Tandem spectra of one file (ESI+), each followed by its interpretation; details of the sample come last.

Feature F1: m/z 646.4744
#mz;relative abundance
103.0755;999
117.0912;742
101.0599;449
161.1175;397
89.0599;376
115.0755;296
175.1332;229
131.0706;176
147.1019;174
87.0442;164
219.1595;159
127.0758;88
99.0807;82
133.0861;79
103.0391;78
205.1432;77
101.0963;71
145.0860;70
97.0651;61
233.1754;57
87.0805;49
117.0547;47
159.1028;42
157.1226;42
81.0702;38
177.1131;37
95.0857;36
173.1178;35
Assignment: Ion C31H68NO12+, likely [M+NH4]+ of C31H64O12; structure open. tR 496 s.
Fragment ions: 233.1754: C12H25O4+; 219.1595: C11H23O4+; 205.1432: C10H21O4+; 175.1332: C9H19O3+; 161.1175: C8H17O3+; 159.1028: C8H15O3+; 157.1226: C9H17O2+; 147.1019: C7H15O3+; 145.0860: C7H13O3+; 131.0706: C6H11O3+; 127.0758: C7H11O2+; 117.0912: C6H13O2+; 117.0547: C5H9O3+; 115.0755: C6H11O2+; 103.0755: C5H11O2+; 103.0391: C4H7O3+; 101.0963: C6H13O+; 101.0599: C5H9O2+; 99.0807: C6H11O+; 97.0651: C6H9O+; 89.0599: C4H9O2+; 87.0805: C5H11O+; 87.0442: C4H7O2+

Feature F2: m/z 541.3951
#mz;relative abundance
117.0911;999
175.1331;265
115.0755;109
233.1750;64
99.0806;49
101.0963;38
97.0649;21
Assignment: [M+H]+ of C27H56O10; best candidate, uncertain: PPG (9), CC(O)COC(C)COC(C)COC(C)COC(C)COC(C)COC(C)COC(C)COC(C)CO. tR 501 s.
Candidates for C27H56O10 [M+H]+, with the chance of each: PPG (9), CC(O)COC(C)COC(C)COC(C)COC(C)COC(C)COC(C)COC(C)COC(C)CO, p=67%; not listed, p=33%
Fragment ions: 233.1750: C12H25O4+; 175.1331: C9H19O3+; 117.0911: C6H13O2+; 115.0755: C6H11O2+; 99.0806: C6H11O+

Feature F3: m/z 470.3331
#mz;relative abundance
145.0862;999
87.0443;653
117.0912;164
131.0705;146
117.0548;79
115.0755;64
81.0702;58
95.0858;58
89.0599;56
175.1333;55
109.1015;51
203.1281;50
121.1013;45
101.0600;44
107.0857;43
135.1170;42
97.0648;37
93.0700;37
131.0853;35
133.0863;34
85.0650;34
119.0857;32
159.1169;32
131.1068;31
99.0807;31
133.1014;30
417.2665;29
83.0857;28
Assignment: Ion C22H48NO9+, likely [M+NH4]+ of C22H44O9; structure open. tR 515 s.
Fragment ions: 203.1281: C10H19O4+; 175.1333: C9H19O3+; 145.0862: C7H13O3+; 135.1170: C10H15+; 131.0705: C6H11O3+; 121.1013: C9H13+; 117.0912: C6H13O2+; 117.0548: C5H9O3+; 115.0755: C6H11O2+; 109.1015: C8H13+; 107.0857: C8H11+; 101.0600: C5H9O2+; 95.0858: C7H11+; 89.0599: C4H9O2+; 87.0443: C4H7O2+; 81.0702: C6H9+

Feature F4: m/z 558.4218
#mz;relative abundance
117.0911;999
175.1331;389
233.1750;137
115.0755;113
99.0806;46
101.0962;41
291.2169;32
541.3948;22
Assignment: [M+NH4]+ of C27H56O10; best candidate, uncertain: PPG (9), CC(O)COC(C)COC(C)COC(C)COC(C)COC(C)COC(C)COC(C)COC(C)CO. Class: Organooxygen compounds. tR 503 s.
Candidates for C27H56O10 [M+NH4]+, with the chance of each: PPG (9), CC(O)COC(C)COC(C)COC(C)COC(C)COC(C)COC(C)COC(C)COC(C)CO, p=67%; not listed, p=33%
Fragment ions: 233.1750: C12H25O4+; 175.1331: C9H19O3+; 117.0911: C6H13O2+; 115.0755: C6H11O2+; 101.0962: C6H13O+; 99.0806: C6H11O+

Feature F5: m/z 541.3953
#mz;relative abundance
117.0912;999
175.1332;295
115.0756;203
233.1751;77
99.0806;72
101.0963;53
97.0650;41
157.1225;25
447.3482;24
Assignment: [M+H]+ of C27H56O10; best candidate, uncertain: PPG (9), CC(O)COC(C)COC(C)COC(C)COC(C)COC(C)COC(C)COC(C)COC(C)CO. Class: Organooxygen compounds. tR 508 s.
Candidates for C27H56O10 [M+H]+, with the chance of each: PPG (9), CC(O)COC(C)COC(C)COC(C)COC(C)COC(C)COC(C)COC(C)COC(C)CO, p=67%; not listed, p=33%
Fragment ions: 233.1751: C12H25O4+; 175.1332: C9H19O3+; 117.0912: C6H13O2+; 115.0756: C6H11O2+; 101.0963: C6H13O+; 99.0806: C6H11O+; 97.0650: C6H9O+

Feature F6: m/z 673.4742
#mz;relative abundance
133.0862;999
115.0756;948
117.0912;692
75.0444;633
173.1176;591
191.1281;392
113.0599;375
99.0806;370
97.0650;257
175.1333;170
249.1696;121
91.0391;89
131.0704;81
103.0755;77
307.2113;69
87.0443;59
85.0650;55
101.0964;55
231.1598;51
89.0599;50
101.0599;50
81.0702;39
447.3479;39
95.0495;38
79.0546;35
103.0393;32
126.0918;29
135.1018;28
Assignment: Ion C33H69O13+, likely [M+H]+ of C33H68O13; structure open. tR 494 s.
Candidates for C33H68O13 [M+H]+, with the chance of each: CC(COCC(C)OC(C)COCC(C)OC(C)CO)OCC(O)COCC(C)OCC(C)OC(C)COCC(C)OC(C)CO, p=10%; not listed, p=90%
Fragment ions: 307.2113: C15H31O6+; 249.1696: C12H25O5+; 231.1598: C12H23O4+; 191.1281: C9H19O4+; 175.1333: C9H19O3+; 173.1176: C9H17O3+; 131.0704: C6H11O3+; 117.0912: C6H13O2+; 115.0756: C6H11O2+; 113.0599: C6H9O2+; 103.0755: C5H11O2+; 101.0964: C6H13O+; 101.0599: C5H9O2+; 99.0806: C6H11O+; 97.0650: C6H9O+; 91.0391: C3H7O3+; 89.0599: C4H9O2+; 87.0443: C4H7O2+; 85.0650: C5H9O+; 75.0444: C3H7O2+

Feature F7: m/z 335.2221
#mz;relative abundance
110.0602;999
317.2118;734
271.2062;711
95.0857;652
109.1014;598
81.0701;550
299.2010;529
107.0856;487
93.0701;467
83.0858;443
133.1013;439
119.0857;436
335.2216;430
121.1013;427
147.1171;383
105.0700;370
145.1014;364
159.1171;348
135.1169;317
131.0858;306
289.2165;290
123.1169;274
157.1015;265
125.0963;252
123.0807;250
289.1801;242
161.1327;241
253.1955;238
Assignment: Ion formula C20H31O4+; adduct and structure open. tR 517 s.
Fragment ions: 335.2216: C20H31O4+ (precursor); 317.2118: C20H29O3+ (H2O lost); 299.2010: C20H27O2+ (2 H2O lost); 289.2165: C19H29O2+ (CH2O2 lost); 289.1801: C18H25O3+ (C2H6O lost); 271.2062: C19H27O+ (CH2O2 + H2O lost); 253.1955: C19H25+ (CH6O4 lost); 161.1327: C12H17+; 159.1171: C12H15+; 157.1015: C12H13+; 147.1171: C11H15+; 145.1014: C11H13+; 135.1169: C10H15+; 131.0858: C10H11+; 125.0963: C8H13O+; 123.1169: C9H15+; 123.0807: C8H11O+; 121.1013: C9H13+; 119.0857: C9H11+; 109.1014: C8H13+; 107.0856: C8H11+; 105.0700: C8H9+; 95.0857: C7H11+; 93.0701: C7H9+; 83.0858: C6H11+; 81.0701: C6H9+

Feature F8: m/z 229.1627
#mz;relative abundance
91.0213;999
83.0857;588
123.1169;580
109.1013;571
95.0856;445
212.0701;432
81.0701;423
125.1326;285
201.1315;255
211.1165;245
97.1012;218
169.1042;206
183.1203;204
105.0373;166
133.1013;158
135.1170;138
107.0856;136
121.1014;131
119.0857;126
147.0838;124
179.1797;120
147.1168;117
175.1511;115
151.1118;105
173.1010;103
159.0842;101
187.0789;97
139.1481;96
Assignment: Ranked ion formulas (unconfirmed): C13H25OS+, score 0.66. The first would be C13H24OS as [M+H]+. Assuming C13H25OS+: assigned ions: 201.1315 C11H21OS+, 183.1203 C11H19S+, 179.1797 C13H23+, 175.1511 C10H23S+, 169.1042 C10H17S+, 159.0842 C8H15OS+, 151.1118 C10H15O+, 147.1168 C11H15+, 147.0838 C7H15OS+, 139.1481 C10H19+, 135.1170 C10H15+, 125.1326 C9H17+, 123.1169 C9H15+, 121.1014 C9H13+, 119.0857 C9H11+, 109.1013 C8H13+, 107.0856 C8H11+, 105.0373 C4H9OS+, 97.1012 C7H13+, 95.0856 C7H11+, 91.0213 C3H7OS+, 83.0857 C6H11+, 81.0701 C6H9+. Losses from the precursor: C2H4 to 201.1315, C2H6O to 183.1203, C4H8 to 173.1010. tR 514 s.

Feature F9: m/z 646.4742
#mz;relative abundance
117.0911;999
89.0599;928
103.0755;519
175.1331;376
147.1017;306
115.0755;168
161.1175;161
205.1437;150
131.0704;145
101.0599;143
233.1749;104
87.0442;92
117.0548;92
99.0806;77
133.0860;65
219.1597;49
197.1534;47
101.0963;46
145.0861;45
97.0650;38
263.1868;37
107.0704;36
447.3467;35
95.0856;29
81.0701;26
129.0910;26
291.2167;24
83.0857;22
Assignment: Ion C31H68NO12+, likely [M+NH4]+ of C31H64O12; structure open. tR 502 s.
Fragment ions: 233.1749: C12H25O4+; 219.1597: C11H23O4+; 205.1437: C10H21O4+; 197.1534: C12H21O2+; 175.1331: C9H19O3+; 161.1175: C8H17O3+; 147.1017: C7H15O3+; 145.0861: C7H13O3+; 131.0704: C6H11O3+; 117.0911: C6H13O2+; 117.0548: C5H9O3+; 115.0755: C6H11O2+; 103.0755: C5H11O2+; 101.0963: C6H13O+; 101.0599: C5H9O2+; 99.0806: C6H11O+; 89.0599: C4H9O2+; 87.0442: C4H7O2+

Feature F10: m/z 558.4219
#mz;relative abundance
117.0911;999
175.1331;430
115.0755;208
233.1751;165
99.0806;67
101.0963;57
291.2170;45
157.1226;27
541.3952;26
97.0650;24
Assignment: [M+NH4]+ of C27H56O10; best candidate, uncertain: PPG (9), CC(O)COC(C)COC(C)COC(C)COC(C)COC(C)COC(C)COC(C)COC(C)CO. Class: Organooxygen compounds. tR 509 s.
Candidates for C27H56O10 [M+NH4]+, with the chance of each: PPG (9), CC(O)COC(C)COC(C)COC(C)COC(C)COC(C)COC(C)COC(C)COC(C)CO, p=67%; not listed, p=33%
Fragment ions: 291.2170: C15H31O5+; 233.1751: C12H25O4+; 175.1331: C9H19O3+; 117.0911: C6H13O2+; 115.0755: C6H11O2+; 101.0963: C6H13O+; 99.0806: C6H11O+

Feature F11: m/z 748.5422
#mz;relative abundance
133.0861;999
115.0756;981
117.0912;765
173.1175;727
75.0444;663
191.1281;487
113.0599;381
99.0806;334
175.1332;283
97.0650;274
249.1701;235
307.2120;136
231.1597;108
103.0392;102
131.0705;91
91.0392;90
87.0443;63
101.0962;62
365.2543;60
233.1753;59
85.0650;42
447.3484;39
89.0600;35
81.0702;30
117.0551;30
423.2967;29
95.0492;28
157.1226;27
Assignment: Ion C36H78NO14+, likely [M+NH4]+ of C36H74O14; structure open. tR 519 s.
Fragment ions: 365.2543: C18H37O7+; 307.2120: C15H31O6+; 249.1701: C12H25O5+; 233.1753: C12H25O4+; 231.1597: C12H23O4+; 191.1281: C9H19O4+; 175.1332: C9H19O3+; 173.1175: C9H17O3+; 131.0705: C6H11O3+; 117.0912: C6H13O2+; 115.0756: C6H11O2+; 113.0599: C6H9O2+; 103.0392: C4H7O3+; 101.0962: C6H13O+; 99.0806: C6H11O+; 97.0650: C6H9O+; 91.0392: C3H7O3+; 87.0443: C4H7O2+; 85.0650: C5H9O+; 75.0444: C3H7O2+

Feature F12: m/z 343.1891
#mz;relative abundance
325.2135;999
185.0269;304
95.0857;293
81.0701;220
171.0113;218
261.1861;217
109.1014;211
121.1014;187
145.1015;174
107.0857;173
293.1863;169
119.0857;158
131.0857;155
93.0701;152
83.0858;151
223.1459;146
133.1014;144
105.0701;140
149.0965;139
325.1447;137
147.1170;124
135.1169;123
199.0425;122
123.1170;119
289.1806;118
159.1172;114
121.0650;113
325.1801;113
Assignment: Ion C14H32O7P+, likely [M+H]+ of C14H31O7P; structure open. A better scan would help confirm this. tR 494 s.
Candidates for C14H31O7P [M+H]+, with the chance of each: bis(2-butoxyethyl) 2-hydroxyethyl phosphate, CCCCOCCOP(=O)(OCCO)OCCOCCCC, p=16%; not listed, p=84%
Fragment ions: 223.1459: C10H24O3P+; 159.1172: C12H15+; 149.0965: C10H13O+; 147.1170: C11H15+; 145.1015: C11H13+; 135.1169: C10H15+; 131.0857: C10H11+; 123.1170: C9H15+; 121.1014: C9H13+; 121.0650: C8H9O+; 119.0857: C9H11+; 109.1014: C8H13+; 107.0857: C8H11+; 105.0701: C8H9+; 95.0857: C7H11+; 93.0701: C7H9+; 83.0858: C6H11+; 81.0701: C6H9+

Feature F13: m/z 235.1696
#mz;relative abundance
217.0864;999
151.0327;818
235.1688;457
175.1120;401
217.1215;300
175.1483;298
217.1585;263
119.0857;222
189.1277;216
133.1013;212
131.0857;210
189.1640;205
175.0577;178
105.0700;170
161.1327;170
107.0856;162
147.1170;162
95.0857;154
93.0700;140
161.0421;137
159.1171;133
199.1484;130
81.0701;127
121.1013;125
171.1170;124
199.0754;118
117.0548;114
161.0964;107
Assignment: Ion formula C15H23O2+; adduct and structure open. tR 512 s.
Fragment ions: 235.1688: C15H23O2+ (precursor); 217.1585: C15H21O+ (H2O lost); 199.1484: C15H19+ (2 H2O lost); 189.1640: C14H21+ (CH2O2 lost); 189.1277: C13H17O+ (C2H6O lost); 175.1483: C13H19+ (C2H4O2 lost); 175.1120: C12H15O+ (C3H8O lost); 171.1170: C13H15+ (C2H8O2 lost); 161.1327: C12H17+ (C3H6O2 lost); 161.0964: C11H13O+ (C4H10O lost); 159.1171: C12H15+ (C3H8O2 lost); 147.1170: C11H15+ (C4H8O2 lost); 131.0857: C10H11+; 121.1013: C9H13+; 119.0857: C9H11+; 107.0856: C8H11+; 105.0700: C8H9+; 95.0857: C7H11+; 93.0700: C7H9+; 81.0701: C6H9+

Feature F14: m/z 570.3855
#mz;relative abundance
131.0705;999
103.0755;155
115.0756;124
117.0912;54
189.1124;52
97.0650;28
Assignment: Ranked ion formulas (unconfirmed): C27H56NO11+, score 0.78. The first would be C27H52O11 as [M+NH4]+. Assuming C27H56NO11+: fragment formulas: 189.1124 C9H17O4+, 131.0705 C6H11O3+, 117.0912 C6H13O2+, 115.0756 C6H11O2+, 103.0755 C5H11O2+. tR 529 s.

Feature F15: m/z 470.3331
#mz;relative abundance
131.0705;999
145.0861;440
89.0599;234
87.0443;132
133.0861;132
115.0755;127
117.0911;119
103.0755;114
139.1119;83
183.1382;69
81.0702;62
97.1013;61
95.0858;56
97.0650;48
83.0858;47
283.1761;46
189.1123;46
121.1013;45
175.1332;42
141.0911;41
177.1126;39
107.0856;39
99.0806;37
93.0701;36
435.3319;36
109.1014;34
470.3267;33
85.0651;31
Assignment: Ion C22H48NO9+, likely [M+NH4]+ of C22H44O9; structure open. A better scan would help confirm this. tR 497 s.
Fragment ions: 283.1761: C12H27O7+; 189.1123: C9H17O4+; 183.1382: C11H19O2+; 175.1332: C9H19O3+; 145.0861: C7H13O3+; 141.0911: C8H13O2+; 139.1119: C9H15O+; 131.0705: C6H11O3+; 121.1013: C9H13+; 117.0911: C6H13O2+; 115.0755: C6H11O2+; 103.0755: C5H11O2+; 97.1013: C7H13+; 97.0650: C6H9O+; 95.0858: C7H11+; 89.0599: C4H9O2+; 87.0443: C4H7O2+; 83.0858: C6H11+; 81.0702: C6H9+

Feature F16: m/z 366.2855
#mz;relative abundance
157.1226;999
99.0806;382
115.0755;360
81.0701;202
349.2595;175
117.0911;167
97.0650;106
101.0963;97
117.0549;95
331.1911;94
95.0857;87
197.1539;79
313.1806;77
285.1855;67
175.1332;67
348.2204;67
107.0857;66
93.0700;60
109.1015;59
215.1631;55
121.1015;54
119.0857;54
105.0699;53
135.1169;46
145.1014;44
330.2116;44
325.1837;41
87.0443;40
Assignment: Ion C18H40NO6+, likely [M+NH4]+ of C18H36O6; structure open. tR 500 s.
Candidates for C18H36O6 [M+NH4]+, with the chance of each: CC1COC(C)COC(C)COC(C)COC(C)COC(C)CO1, p=7%; 1,5,9,13,17,21-hexaoxacyclotetracosane, C1COCCCOCCCOCCCOCCCOCCCOC1, p=4%; C=CCOCC(C)OCC(C)OCC(C)OCC(C)OCC(C)O, p=4%; not listed, p=85%
Fragment ions: 349.2595: C18H37O6+ (NH3 lost); 197.1539: C12H21O2+; 175.1332: C9H19O3+; 157.1226: C9H17O2+; 145.1014: C11H13+; 135.1169: C10H15+; 121.1015: C9H13+; 119.0857: C9H11+; 117.0911: C6H13O2+; 117.0549: C5H9O3+; 115.0755: C6H11O2+; 109.1015: C8H13+; 107.0857: C8H11+; 105.0699: C8H9+; 101.0963: C6H13O+; 99.0806: C6H11O+; 97.0650: C6H9O+; 95.0857: C7H11+; 93.0700: C7H9+; 87.0443: C4H7O2+; 81.0701: C6H9+

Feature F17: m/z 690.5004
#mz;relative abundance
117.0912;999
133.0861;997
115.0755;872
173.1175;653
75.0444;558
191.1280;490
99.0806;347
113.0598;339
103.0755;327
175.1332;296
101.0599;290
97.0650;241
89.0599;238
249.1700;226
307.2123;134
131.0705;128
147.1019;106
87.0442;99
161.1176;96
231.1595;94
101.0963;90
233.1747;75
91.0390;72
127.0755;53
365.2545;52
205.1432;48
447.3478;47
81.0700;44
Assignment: Ion C33H72NO13+, likely [M+NH4]+ of C33H68O13; structure open. tR 498 s.
Fragment ions: 365.2545: C18H37O7+; 307.2123: C15H31O6+; 249.1700: C12H25O5+; 233.1747: C12H25O4+; 231.1595: C12H23O4+; 205.1432: C10H21O4+; 191.1280: C9H19O4+; 175.1332: C9H19O3+; 173.1175: C9H17O3+; 161.1176: C8H17O3+; 147.1019: C7H15O3+; 131.0705: C6H11O3+; 127.0755: C7H11O2+; 117.0912: C6H13O2+; 115.0755: C6H11O2+; 113.0598: C6H9O2+; 103.0755: C5H11O2+; 101.0963: C6H13O+; 101.0599: C5H9O2+; 99.0806: C6H11O+; 97.0650: C6H9O+; 91.0390: C3H7O3+; 89.0599: C4H9O2+; 87.0442: C4H7O2+; 81.0700: C6H9+; 75.0444: C3H7O2+

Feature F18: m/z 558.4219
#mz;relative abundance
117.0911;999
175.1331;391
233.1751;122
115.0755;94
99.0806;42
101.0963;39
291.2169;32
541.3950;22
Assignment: [M+NH4]+ of C27H56O10; best candidate, uncertain: PPG (9), CC(O)COC(C)COC(C)COC(C)COC(C)COC(C)COC(C)COC(C)COC(C)CO. tR 498 s.
Candidates for C27H56O10 [M+NH4]+, with the chance of each: PPG (9), CC(O)COC(C)COC(C)COC(C)COC(C)COC(C)COC(C)COC(C)COC(C)CO, p=67%; not listed, p=33%
Fragment ions: 233.1751: C12H25O4+; 175.1331: C9H19O3+; 117.0911: C6H13O2+; 115.0755: C6H11O2+; 99.0806: C6H11O+

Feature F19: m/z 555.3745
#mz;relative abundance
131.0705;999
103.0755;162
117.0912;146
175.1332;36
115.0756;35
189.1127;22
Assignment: Tentative composition C27H55O11+. tR 506 s.
Fragment ions: 131.0705: C6H11O3+; 117.0912: C6H13O2+; 103.0755: C5H11O2+

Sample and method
Source given for the study: environmental samples
MS platform: Q Exactive
Material: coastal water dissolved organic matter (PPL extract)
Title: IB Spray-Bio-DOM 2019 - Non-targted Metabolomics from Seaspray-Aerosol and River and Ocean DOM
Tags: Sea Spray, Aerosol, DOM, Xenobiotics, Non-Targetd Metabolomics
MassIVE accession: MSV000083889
